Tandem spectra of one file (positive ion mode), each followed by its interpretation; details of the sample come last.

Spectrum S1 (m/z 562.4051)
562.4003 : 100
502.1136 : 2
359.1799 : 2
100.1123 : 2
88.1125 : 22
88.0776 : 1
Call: Low-mass fragments fit 100.1123 C6H14N+, 88.1125 C5H14N+. Observed at 16.0 min.

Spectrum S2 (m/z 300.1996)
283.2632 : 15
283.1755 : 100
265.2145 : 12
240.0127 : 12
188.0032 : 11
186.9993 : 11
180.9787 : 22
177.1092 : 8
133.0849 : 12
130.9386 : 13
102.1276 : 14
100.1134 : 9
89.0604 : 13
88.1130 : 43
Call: Low-mass fragments fit 102.1276 C6H16N+, 89.0604 C4H9O2+, 88.1130 C5H14N+. Observed at 16.1 min.

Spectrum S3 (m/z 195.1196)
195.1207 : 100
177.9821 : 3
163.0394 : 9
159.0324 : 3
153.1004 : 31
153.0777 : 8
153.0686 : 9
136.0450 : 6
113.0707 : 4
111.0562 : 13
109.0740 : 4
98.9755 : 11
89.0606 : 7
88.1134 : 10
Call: Low-mass fragments fit 113.0707 C5H9N2O+. Observed at 16.2 min.

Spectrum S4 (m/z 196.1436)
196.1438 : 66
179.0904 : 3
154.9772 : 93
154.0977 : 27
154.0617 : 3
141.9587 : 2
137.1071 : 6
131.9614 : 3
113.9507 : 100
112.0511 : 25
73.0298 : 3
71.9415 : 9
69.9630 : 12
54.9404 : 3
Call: Ion formula probably C10H18N3O+. Another ion of the same compound would help confirm this. Much of the strong signal is not assigned to this ion. Observed at 16.8 min.

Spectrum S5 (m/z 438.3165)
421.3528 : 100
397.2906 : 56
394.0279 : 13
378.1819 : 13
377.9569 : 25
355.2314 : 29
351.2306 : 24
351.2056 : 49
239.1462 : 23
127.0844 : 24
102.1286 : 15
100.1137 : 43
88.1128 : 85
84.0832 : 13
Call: Low-mass fragments fit 102.1286 C6H16N+, 88.1128 C5H14N+. Observed at 17.3 min.

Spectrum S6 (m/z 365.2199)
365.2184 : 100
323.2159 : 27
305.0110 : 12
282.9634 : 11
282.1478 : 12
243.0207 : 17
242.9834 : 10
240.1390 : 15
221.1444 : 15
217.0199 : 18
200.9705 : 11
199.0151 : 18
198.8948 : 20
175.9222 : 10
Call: Not annotated. Observed at 18.0 min.

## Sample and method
Species: Homo sapiens
Study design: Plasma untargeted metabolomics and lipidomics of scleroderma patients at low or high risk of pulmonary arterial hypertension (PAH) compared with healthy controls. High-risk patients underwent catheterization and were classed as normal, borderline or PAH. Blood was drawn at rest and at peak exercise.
Run details: clinical group: scleroderma, high risk, borderline pulmonary pressures; method: reversed-phase LC-MS, positive mode, QTOF; treatment: peak exercise; material: plasma
Dataset: Metabolomics Workbench ST000763 - GNPS - Untargeted metabolomics and lipidomics of scleroderma PAH discovery cohort
